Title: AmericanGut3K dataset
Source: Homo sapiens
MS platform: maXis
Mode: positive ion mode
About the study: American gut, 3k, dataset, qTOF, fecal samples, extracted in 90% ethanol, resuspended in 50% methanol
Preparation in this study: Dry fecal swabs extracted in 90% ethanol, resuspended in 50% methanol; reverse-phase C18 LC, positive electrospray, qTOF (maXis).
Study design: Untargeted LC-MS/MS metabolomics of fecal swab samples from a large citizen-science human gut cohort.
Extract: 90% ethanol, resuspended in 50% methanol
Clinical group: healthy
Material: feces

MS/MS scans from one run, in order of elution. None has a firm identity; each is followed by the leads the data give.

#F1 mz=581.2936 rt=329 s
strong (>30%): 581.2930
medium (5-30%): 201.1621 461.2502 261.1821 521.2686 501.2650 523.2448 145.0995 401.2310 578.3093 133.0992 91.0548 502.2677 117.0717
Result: Ion formula probably C30H45O11+. A better scan would help confirm this.

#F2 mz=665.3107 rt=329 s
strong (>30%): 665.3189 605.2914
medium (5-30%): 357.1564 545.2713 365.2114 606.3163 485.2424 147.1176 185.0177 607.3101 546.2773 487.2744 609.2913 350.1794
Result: Precursor loses C2H4O2 to 605.2914. Formula: undetermined. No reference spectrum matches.

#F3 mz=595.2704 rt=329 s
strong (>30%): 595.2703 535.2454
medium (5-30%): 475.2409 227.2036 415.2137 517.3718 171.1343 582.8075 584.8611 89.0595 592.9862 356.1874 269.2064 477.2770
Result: Ion formula probably C28H44NaO12+. A better scan would help confirm this.

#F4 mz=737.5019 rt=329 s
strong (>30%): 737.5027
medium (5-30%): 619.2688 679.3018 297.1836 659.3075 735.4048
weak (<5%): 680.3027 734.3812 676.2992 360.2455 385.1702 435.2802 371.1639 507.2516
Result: Ion formula probably C36H74NaO13+. This ion alone may not settle the call.

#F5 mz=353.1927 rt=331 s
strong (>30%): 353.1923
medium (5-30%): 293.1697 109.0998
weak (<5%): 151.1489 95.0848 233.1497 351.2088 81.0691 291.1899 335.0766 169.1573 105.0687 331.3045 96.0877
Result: The ion is C17H30NaO6+. A better scan would help confirm this.

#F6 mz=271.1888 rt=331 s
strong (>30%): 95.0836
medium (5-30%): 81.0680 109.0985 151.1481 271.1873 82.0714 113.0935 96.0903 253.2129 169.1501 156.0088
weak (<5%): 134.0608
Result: The ion is C15H27O4+. A better scan would help confirm this. Much of the strong signal is not assigned to this ion.

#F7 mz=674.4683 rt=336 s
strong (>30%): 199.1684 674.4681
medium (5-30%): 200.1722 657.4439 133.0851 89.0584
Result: Likely CCCCCCCCCC(=O)OCCOCCOCCOCCOCCOCCOCCOCCOCCOCCOCCO (C32H64O13, [M+NH4]+). Class: Fatty Acyls.
Structure candidates for C32H64O13 [M+NH4]+, most likely first: CCCCCCCCCC(=O)OCCOCCOCCOCCOCCOCCOCCOCCOCCOCCOCCO 76%; something else 24%
Fragment ions: 674.4681 C32H68NO13+ precursor; 657.4439 C32H65O13+ (loss of NH3); 199.1684 C12H23O2+ from *CCOC(=O)CCCCCCCCC; 133.0851 C6H13O3+ from *CCOCCOCCO

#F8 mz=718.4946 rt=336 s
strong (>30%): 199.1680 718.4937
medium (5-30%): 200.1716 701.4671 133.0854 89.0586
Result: [M+NH4]+ of C34H68O14; best candidate, uncertain: CCCCCCCCCC(=O)OCCOCCOCCOCCOCCOCCOCCOCCOCCOCCOCCOCCO.
Structure candidates for C34H68O14 [M+NH4]+, most likely first: CCCCCCCCCC(=O)OCCOCCOCCOCCOCCOCCOCCOCCOCCOCCOCCOCCO 63%; something else 37%
Fragment ions: 718.4937 C34H72NO14+ precursor; 701.4671 C34H69O14+ (loss of NH3); 199.1680 C12H23O2+; 133.0854 C6H13O3+; 89.0586 C4H9O2+

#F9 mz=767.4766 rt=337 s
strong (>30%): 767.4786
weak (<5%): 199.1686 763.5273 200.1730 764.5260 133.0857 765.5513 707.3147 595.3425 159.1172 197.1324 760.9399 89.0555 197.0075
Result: Ion formula probably C36H72NaO15+. A better scan would help confirm this.

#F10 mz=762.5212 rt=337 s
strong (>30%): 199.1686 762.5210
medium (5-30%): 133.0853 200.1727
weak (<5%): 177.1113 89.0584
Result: Likely CCCCCCCCCC(=O)OCCOCCOCCOCCOCCOCCOCCOCCOCCOCCOCCOCCOCCO (C36H72O15, [M+NH4]+). Class: Fatty Acyls.
Structure candidates for C36H72O15 [M+NH4]+, most likely first: CCCCCCCCCC(=O)OCCOCCOCCOCCOCCOCCOCCOCCOCCOCCOCCOCCOCCO 71%; something else 29%
Fragment ions: 762.5210 C36H76NO15+ precursor; 199.1686 C12H23O2+ from *CCOC(=O)CCCCCCCCC; 177.1113 C8H17O4+ from *CCOCCOCCOCCO; 133.0853 C6H13O3+ from *CCOCCOCCO

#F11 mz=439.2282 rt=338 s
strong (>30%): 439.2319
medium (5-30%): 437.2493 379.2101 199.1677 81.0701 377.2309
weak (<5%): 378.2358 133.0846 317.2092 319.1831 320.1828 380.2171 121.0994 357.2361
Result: Ion formula probably C21H36NaO8+. A better scan would help confirm this.
Fragment ions: 439.2319 C21H36NaO8+ precursor; 377.2309 C20H34NaO5+ (loss of CH2O3); 199.1677 C12H23O2+; 81.0701 C6H9+

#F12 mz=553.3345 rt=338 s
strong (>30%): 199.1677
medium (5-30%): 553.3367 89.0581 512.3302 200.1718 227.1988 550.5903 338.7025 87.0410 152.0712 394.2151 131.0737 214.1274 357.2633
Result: Small ions: 152.0712 C8H10NO2+. Formula: undetermined. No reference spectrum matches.

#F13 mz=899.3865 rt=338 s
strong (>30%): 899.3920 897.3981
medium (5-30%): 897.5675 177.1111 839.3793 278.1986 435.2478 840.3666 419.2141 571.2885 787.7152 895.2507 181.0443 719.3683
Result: Ion formula probably C41H64NaO20+. A better scan would help confirm this.

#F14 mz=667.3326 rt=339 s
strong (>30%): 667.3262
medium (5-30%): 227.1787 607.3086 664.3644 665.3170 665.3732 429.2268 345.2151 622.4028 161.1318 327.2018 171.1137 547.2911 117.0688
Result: Ion formula probably C32H52NaO13+. A better scan would help confirm this.

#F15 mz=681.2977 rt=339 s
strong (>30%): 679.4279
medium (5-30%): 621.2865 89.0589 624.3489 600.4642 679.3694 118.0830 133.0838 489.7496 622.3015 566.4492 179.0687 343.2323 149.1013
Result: Small ions: 89.0589 C4H9O2+. Formula: undetermined. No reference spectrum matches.

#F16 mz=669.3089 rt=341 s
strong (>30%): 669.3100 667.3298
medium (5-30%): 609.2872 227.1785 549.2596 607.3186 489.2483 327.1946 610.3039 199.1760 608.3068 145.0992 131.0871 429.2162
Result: Ion formula probably C31H50NaO14+.

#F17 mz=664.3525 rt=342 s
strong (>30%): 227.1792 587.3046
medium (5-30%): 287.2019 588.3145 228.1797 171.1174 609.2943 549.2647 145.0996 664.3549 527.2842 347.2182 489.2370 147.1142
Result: Ion formula probably C31H54NO14+. This ion alone may not settle the call.
Fragment ions: 664.3549 C31H54NO14+ precursor; 609.2943 C27H47NO14+•; 588.3145 C29H48O12+•; 587.3046 C29H47O12+ (loss of C2H7NO2); 549.2647 C29H41O10+; 527.2842 C27H43O10+; 227.1792 C17H23+; 171.1174 C13H15+

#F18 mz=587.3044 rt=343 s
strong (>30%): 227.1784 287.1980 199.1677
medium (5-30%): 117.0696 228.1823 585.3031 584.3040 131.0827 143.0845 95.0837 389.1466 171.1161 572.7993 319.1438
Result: Small ions: 171.1161 C13H15+, 143.0845 C11H11+, 117.0696 C9H9+. Formula: undetermined. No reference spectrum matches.

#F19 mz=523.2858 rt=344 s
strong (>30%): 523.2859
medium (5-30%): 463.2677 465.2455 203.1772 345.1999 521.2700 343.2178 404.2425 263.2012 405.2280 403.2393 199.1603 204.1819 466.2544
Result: Ion formula probably C26H44NaO9+. A better scan would help confirm this.

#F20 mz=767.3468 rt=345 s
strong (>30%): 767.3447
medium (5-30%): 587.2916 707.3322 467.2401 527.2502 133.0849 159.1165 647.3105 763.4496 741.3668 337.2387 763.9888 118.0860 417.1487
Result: Ion formula probably C36H56NaO16+. A better scan would help confirm this.

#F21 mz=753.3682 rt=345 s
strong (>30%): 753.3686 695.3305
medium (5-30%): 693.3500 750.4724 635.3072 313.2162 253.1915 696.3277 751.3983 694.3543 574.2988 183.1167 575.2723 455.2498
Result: Ion formula probably C36H58NaO15+. A better scan would help confirm this.
Fragment ions: 753.3686 C36H58NaO15+ precursor; 696.3277 C33H53NaO14+•; 693.3500 C36H53O13+ (loss of H5NaO2); 635.3072 C33H47O12+; 575.2723 C27H43O13+; 574.2988 C28H46O12+•; 455.2498 C20H39O11+; 313.2162 C21H29O2+; 183.1167 C14H15+

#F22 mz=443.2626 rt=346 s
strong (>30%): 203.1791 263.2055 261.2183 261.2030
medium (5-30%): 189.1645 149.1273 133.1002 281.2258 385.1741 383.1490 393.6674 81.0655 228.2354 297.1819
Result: Ion formula probably C23H39O8+. Much of the strong signal is not assigned to this ion.

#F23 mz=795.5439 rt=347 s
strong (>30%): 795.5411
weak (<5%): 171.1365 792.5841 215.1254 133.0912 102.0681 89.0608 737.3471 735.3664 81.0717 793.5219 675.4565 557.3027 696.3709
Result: Ion formula probably C39H80NaO14+. This ion alone may not settle the call.

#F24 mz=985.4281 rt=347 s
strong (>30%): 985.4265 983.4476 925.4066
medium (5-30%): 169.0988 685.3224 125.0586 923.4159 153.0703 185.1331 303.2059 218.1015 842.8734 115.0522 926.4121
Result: Precursor loses C2H4O2 to 925.4066. Formula: undetermined. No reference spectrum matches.

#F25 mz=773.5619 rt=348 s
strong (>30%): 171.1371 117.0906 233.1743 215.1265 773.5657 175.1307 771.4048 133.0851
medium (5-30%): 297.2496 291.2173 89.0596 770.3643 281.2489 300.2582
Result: Ion formula probably C39H81O14+. A better scan would help confirm this.

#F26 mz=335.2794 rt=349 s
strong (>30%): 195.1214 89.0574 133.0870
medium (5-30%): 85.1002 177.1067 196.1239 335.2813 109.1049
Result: Ion formula probably C18H39O5+. The call may need more than this one scan.
Structure candidates for C18H38O5 [M+H]+, most likely first: 2-[2-[2-(2-decan-2-yloxyethoxy)ethoxy]ethoxy]ethanol, CCCCCCCCC(C)OCCOCCOCCOCCO 14%; 2-[2-[2-(2-decoxyethoxy)ethoxy]ethoxy]ethanol, CCCCCCCCCCOCCOCCOCCOCCO 11%; something else 75%
Fragment ions: 335.2813 C18H39O5+ precursor; 195.1214 C8H19O5+; 85.1002 C6H13+

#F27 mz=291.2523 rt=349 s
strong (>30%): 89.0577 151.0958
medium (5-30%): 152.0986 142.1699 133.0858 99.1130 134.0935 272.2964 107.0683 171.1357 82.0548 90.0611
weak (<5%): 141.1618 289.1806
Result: The ion is C16H35O4+. A better scan would help confirm this. Much of the strong signal is not assigned to this ion.

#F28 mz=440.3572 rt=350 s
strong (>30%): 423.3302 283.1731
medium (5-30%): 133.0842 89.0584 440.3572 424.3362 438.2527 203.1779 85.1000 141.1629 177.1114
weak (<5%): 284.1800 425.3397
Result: [M+NH4]+ of C22H46O7; a weak lead is CCCCCCCCCCOCCOCCOCCOCCOCCOCCO or something close to it. Class: Organooxygen compounds.
Structure candidates for C22H46O7 [M+NH4]+, most likely first: CCCCCCCCCCOCCOCCOCCOCCOCCOCCO 60%; CC(C)CCCCCCCOCCOCCOCCOCCOCCOCCO 5%; CCCCCC(CCC)COCCOCCOCCOCCOCCOCCO 3%; something else 32%
Fragment ions: 440.3572 C22H50NO7+ precursor; 423.3302 C22H47O7+ (loss of NH3); 283.1731 C12H27O7+; 203.1779 C15H23+; 177.1114 C8H17O4+; 141.1629 C10H21+; 85.1000 C6H13+

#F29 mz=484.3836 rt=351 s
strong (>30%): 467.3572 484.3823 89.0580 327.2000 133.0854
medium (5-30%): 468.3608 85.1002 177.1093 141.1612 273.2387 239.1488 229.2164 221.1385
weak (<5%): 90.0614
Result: C24H54NO8+; most likely C24H50O8 as [M+NH4]+. No structure assigned. A better scan would help confirm this.
Structure candidates for C24H50O8 [M+NH4]+, most likely first: CCCCCCCCCCOCCOCCOCCOCCOCCOCCOCCO 24%; CCCCCCCCCCC(O)COCCOCCOCCOCCOCCOCCO 4%; CCCCCC(CCCC)OCCOCCOCCOCCOCCOCCOCCO 3%; something else 69%
Fragment ions: 484.3823 C24H54NO8+ precursor; 467.3572 C24H51O8+ (loss of NH3); 327.2000 C14H31O8+; 239.1488 C10H23O6+; 229.2164 C14H29O2+; 221.1385 C10H21O5+; 133.0854 C6H13O3+; 85.1002 C6H13+
